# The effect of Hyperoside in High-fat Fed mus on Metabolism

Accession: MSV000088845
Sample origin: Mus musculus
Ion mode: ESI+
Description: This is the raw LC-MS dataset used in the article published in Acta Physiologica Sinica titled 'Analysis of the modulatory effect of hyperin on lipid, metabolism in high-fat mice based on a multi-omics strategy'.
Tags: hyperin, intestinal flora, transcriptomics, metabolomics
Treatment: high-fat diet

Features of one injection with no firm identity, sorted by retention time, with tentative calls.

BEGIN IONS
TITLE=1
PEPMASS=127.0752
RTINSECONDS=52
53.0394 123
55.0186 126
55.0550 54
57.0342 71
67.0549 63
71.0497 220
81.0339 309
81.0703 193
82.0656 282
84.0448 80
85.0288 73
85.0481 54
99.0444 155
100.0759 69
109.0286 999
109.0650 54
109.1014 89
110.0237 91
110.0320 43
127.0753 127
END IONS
The ion is C7H11O2+.

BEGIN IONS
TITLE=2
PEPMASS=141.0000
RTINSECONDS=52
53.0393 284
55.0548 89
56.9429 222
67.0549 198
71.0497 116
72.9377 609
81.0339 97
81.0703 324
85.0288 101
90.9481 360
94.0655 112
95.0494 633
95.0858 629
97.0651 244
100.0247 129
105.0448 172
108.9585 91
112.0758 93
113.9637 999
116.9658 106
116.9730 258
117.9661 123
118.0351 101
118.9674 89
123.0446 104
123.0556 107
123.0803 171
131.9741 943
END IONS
Ion formula probably C6H5O2S+. This spectrum alone may not be enough to confirm it. Some main peaks are unassigned, so the spectrum may be mixed.

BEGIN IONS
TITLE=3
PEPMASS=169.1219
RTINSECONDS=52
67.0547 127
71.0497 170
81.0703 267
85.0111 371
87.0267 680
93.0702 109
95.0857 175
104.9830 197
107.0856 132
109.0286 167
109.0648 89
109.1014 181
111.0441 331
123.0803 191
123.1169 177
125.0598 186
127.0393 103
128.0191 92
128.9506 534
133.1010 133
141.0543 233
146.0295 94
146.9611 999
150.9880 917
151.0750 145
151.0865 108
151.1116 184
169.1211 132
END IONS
Ion C10H17O2+, likely [M+H]+ of C10H16O2; structure open.

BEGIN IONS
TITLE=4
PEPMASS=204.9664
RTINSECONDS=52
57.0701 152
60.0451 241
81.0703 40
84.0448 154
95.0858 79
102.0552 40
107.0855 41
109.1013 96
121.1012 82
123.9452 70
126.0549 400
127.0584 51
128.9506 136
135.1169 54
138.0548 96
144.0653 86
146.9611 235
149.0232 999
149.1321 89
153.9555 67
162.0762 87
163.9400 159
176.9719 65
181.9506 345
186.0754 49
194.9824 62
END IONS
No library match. No confident formula.

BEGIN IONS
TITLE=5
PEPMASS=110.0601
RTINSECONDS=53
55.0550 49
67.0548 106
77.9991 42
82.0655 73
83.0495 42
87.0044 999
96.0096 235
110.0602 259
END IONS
The ion is C6H8NO+. Some main peaks are unassigned, so the spectrum may be mixed.

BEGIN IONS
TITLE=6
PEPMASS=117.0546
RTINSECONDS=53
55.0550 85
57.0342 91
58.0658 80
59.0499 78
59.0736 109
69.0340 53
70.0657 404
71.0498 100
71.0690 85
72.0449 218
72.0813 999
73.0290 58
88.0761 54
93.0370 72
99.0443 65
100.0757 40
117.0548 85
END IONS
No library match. No confident formula. Small ions: 99.0443 C5H7O2+.

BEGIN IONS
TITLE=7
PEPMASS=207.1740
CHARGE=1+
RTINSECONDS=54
57.0705 91 C4H9+
67.0550 65 C5H7+
69.0704 81 C5H9+
73.0288 56
81.0702 242 C6H9+
87.0445 159
91.0545 60 C7H7+
93.0702 148 C7H9+
95.0857 359 C7H11+
105.0698 56 C8H9+
107.0858 152 C8H11+
109.1012 159 C8H13+
119.0854 61 C9H11+
120.0808 82
121.0647 53 C8H9O+
121.1010 65 C9H13+
123.0803 228 C8H11O+
123.1170 70 C9H15+
125.0020 62
133.1010 215 C10H13+
147.0805 59
147.1167 210 C11H15+
161.1325 157 C12H17+
184.9534 221
184.9688 999
189.1273 62
189.1638 426 C14H21+
207.1741 717 precursor
END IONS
Ion C14H23O+, likely [M+H]+ of C14H22O; structure open.

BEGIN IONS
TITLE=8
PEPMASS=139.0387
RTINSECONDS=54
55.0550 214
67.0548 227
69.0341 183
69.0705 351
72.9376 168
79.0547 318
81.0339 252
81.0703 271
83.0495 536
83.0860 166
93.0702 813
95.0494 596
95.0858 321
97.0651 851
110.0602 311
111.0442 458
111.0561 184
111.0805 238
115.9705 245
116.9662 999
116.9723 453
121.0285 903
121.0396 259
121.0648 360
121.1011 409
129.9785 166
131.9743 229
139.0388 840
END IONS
Ion formula probably C7H7O3+. This spectrum alone may not be enough to confirm it.

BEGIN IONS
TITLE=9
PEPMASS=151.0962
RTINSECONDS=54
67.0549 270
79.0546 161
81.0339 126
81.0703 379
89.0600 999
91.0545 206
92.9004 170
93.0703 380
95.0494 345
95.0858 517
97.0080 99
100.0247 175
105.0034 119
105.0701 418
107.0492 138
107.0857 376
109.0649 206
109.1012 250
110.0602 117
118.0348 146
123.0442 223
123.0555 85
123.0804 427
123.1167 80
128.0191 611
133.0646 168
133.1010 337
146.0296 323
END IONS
[M+H]+ of C6H14O4, probably Triethylene glycol, OCCOCCOCCO.

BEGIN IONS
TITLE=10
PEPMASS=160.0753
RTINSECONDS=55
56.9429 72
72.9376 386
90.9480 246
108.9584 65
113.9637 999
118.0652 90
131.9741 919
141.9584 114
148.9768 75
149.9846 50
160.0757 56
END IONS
Ion formula probably C10H10NO+. This spectrum alone may not be enough to confirm it. Some main peaks are unassigned, so the spectrum may be mixed.

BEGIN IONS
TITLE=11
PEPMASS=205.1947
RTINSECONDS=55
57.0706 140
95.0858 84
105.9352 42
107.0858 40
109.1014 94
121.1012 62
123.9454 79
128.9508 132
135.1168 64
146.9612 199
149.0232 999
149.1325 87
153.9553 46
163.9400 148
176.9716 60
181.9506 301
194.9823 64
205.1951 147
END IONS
Ion formula probably C15H25+. Some main peaks are unassigned, so the spectrum may be mixed.

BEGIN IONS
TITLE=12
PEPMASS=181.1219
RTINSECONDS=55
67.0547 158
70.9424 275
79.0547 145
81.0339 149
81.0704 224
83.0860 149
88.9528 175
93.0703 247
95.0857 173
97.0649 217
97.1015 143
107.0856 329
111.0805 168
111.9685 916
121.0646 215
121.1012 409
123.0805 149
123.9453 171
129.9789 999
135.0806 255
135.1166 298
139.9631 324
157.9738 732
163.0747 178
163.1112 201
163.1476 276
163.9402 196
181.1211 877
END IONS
The ion is C11H17O2+.

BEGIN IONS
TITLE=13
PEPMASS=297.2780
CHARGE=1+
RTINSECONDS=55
55.0550 325 C4H7+
57.0706 889 C4H9+
67.0547 264 C5H7+
69.0705 991 C5H9+
71.0861 694 C5H11+
81.0704 847 C6H9+
83.0860 922 C6H11+
85.1015 517 C6H13+
93.0701 219 C7H9+
95.0858 939 C7H11+
97.0648 397 C6H9O+
97.1015 999 C7H13+
107.0857 443 C8H11+
109.1015 622 C8H13+
111.0805 320 C7H11O+
111.1170 558 C8H15+
121.1013 736 C9H13+
123.1169 344 C9H15+
125.0959 196 C8H13O+
135.1168 973 C10H15+
149.1322 569 C11H17+
163.1475 425 C12H19+
177.1635 224
247.2414 719 C18H31+
253.8806 241
256.2625 238
265.2518 317 C18H33O+
283.0312 212
END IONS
A weak lead: FA 18:1 methyl ester, C19H36O2, [M+H]+.

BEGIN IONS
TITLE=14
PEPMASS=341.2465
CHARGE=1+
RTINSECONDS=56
81.0704 77 C6H9+
95.0859 58 C7H11+
97.0746 39
101.9598 33
107.0858 79 C8H11+
109.1012 42 C8H13+
111.1168 44 C8H15+
129.0027 31
133.1011 43 C10H13+
135.1164 63 C10H15+
139.9177 41
147.1168 59 C11H15+
159.1169 80 C12H15+
161.1327 85 C12H17+
171.1168 46 C13H15+
185.1336 41
213.1637 81 C16H21+
254.2026 209 C19H26+•
281.2248 146
323.2336 264
341.2468 999 precursor
END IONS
The ion is C23H33O2+.

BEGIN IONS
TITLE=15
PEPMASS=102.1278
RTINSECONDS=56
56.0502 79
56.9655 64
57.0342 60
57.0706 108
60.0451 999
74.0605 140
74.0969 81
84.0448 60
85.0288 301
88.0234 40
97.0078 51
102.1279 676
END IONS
Ion formula probably C6H16N+. This spectrum alone may not be enough to confirm it.

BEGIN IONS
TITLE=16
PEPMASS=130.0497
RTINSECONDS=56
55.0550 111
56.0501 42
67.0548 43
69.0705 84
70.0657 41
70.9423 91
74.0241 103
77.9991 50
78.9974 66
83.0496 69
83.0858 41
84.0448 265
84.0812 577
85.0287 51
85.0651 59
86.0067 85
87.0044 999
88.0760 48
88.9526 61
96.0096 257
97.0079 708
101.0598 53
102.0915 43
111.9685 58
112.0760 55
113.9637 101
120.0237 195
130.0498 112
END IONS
The ion is C5H8NO3+. Some main peaks are unassigned, so the spectrum may be mixed.

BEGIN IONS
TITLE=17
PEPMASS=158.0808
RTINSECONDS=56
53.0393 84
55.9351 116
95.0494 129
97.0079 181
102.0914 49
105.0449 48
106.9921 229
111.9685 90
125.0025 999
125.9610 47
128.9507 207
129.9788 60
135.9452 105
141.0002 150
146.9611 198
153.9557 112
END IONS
Ion formula probably C7H12NO3+. Some main peaks are unassigned, so the spectrum may be mixed.

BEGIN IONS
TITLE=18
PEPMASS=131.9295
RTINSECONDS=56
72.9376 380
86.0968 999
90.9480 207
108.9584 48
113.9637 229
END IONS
Reads as iron adduct ion (FeC2H3NCl+).

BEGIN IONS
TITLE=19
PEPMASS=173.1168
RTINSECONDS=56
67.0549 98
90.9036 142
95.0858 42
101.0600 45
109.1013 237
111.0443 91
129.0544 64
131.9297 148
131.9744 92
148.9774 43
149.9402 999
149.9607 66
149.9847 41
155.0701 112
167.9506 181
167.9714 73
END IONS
Ion formula probably C9H17O3+. This spectrum alone may not be enough to confirm it. Some main peaks are unassigned, so the spectrum may be mixed.
